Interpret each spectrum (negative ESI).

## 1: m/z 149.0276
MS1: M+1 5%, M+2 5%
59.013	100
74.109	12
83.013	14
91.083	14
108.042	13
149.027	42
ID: Ion C5H9O3S-, likely [M-H]- of C5H10O3S; structure open. Observed at 1.4 min. CE 35.
Peak formulas, by exact mass: 149.027 C5H9O3S- (precursor); 83.013 C4H3O2- (CH6OS lost); 59.013 C2H3O2- (C3H6OS lost)

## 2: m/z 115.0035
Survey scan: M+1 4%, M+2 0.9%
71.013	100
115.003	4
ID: Ion formula probably C4H3O4-. A better scan would help confirm this. Observed at 1.2 min. CE 35.
Peak formulas, by exact mass: 115.003 C4H3O4- (precursor); 71.013 C3H3O2- (CO2 lost)
Candidates for C4H4O4 [M-H]-, with the chance of each: 11% Fumaric acid, O=C(O)C=CC(=O)O; 89% other

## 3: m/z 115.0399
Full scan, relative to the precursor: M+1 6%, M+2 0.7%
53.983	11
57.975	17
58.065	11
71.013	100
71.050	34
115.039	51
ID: Ion formula probably C5H7O3-. Observed at 1.3 min. CE 35.
Peak formulas, by exact mass: 115.039 C5H7O3- (precursor); 71.050 C4H7O- (CO2 lost); 71.013 C3H3O2- (C2H4O lost)

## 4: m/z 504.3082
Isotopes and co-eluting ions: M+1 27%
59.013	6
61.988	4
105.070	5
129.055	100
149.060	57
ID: No confident formula. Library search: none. Observed at 1.3 min. CE 35.

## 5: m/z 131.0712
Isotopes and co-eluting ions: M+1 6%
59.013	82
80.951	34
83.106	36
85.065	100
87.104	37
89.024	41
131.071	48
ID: Ion formula probably C6H11O3-. Observed at 1.4 min. CE 35.
Peak formulas, by exact mass: 131.071 C6H11O3- (precursor); 89.024 C3H5O3- (C3H6 lost); 85.065 C5H9O- (CH2O2 lost); 59.013 C2H3O2- (C4H8O lost)

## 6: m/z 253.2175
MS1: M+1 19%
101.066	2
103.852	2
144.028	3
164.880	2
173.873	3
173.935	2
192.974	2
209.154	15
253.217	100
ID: Ion formula C16H29O2-; adduct and structure open. May be an in-source fragment. Observed at 1.3 min. CE 35.

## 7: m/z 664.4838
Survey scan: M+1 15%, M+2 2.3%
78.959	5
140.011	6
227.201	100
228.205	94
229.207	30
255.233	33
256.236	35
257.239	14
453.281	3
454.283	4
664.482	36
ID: Ion formula probably C35H69NO8P-. What was isolated is the M+2 isotope of that ion. Observed at 1.3 min. CE 35.

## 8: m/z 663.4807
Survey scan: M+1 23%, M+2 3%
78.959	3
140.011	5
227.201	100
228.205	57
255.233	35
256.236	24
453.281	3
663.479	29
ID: [M-H]- of PE 30:0, C35H70NO8P. What was isolated is the M+1 isotope of that ion. Observed at 1.3 min. CE 35.

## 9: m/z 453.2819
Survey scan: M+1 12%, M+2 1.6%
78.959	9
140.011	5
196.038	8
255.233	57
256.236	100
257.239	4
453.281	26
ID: Ion formula C21H43NO7P-; adduct and structure open. What was isolated is the M+1 isotope of that ion. Observed at 1.4 min. CE 35.

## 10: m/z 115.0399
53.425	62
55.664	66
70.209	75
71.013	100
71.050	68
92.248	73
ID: Ion formula C5H7O3-; adduct and structure open. The spectrum may be mixed. Observed at 1.4 min. CE 35.

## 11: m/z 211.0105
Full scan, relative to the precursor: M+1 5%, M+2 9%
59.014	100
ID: Ion formula probably C6H11O4S2-. A better scan would help confirm this. Observed at 1.4 min. CE 35.
Peak formulas, by exact mass: 59.014 C2H3O2- (C4H8O2S2 lost)

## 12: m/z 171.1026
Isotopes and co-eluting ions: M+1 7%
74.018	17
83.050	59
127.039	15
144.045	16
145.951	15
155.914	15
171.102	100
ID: Ion formula probably C9H15O3-. Observed at 1.3 min. CE 35.
Peak formulas, by exact mass: 171.102 C9H15O3- (precursor); 127.039 C6H7O3- (C3H8 lost); 83.050 C5H7O- (C4H8O2 lost)

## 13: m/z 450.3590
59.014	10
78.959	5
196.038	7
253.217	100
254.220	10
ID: Ion formula C27H48NO4-; adduct and structure open. A better scan would help confirm this. The spectrum may be mixed. Observed at 1.4 min. CE 35.
Peak formulas, by exact mass: 253.217 C16H29O2- (C11H19NO2 lost); 59.014 C2H3O2-

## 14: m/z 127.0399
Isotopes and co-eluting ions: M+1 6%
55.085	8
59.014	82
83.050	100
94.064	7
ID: Ion formula probably C6H7O3-. Observed at 1.4 min. CE 35.
Peak formulas, by exact mass: 83.050 C5H7O- (CO2 lost); 59.014 C2H3O2- (C4H4O lost)

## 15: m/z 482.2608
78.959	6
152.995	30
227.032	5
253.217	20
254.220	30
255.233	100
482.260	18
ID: Likely the lipid LPG 16:1 (C22H43O9P, [M-H]-). What was isolated is the M+1 isotope of that ion. Observed at 1.3 min. CE 35.

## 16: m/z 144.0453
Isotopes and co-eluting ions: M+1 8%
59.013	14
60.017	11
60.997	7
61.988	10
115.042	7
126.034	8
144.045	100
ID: Ion formula probably C9H6NO-. A better scan would help confirm this. Observed at 1.2 min. CE 35.

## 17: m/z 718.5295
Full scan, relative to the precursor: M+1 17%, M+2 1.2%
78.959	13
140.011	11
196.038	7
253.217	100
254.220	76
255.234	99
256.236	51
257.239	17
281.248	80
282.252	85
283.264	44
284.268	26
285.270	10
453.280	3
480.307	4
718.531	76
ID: Ion formula probably C39H75NO8P-. What was isolated is the M+2 isotope of that ion. Observed at 1.3 min. CE 35.

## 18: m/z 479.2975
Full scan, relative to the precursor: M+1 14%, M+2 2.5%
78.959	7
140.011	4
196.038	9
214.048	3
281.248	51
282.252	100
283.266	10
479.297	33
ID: Ion formula C23H45NO7P-; adduct and structure open. What was isolated is the M+1 isotope of that ion. Observed at 1.4 min. CE 35.

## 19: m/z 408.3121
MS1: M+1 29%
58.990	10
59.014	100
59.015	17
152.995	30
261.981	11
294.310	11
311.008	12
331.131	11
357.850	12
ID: Tentatively the lipid NAE 21:3 (C23H41NO2, [M+HCOO]-). Observed at 1.4 min. CE 35.

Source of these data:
Organism: Vibrio cholerae
Mass spectrometer: Thermo Fusion Orbitrap
Study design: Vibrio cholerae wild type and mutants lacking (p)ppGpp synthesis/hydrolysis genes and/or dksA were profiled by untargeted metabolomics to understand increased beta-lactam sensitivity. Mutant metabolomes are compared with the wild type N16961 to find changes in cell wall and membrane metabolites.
Material: bacterial cells
Genotype: wild type
Strain: N16961 background
Method: hilic neg
Study: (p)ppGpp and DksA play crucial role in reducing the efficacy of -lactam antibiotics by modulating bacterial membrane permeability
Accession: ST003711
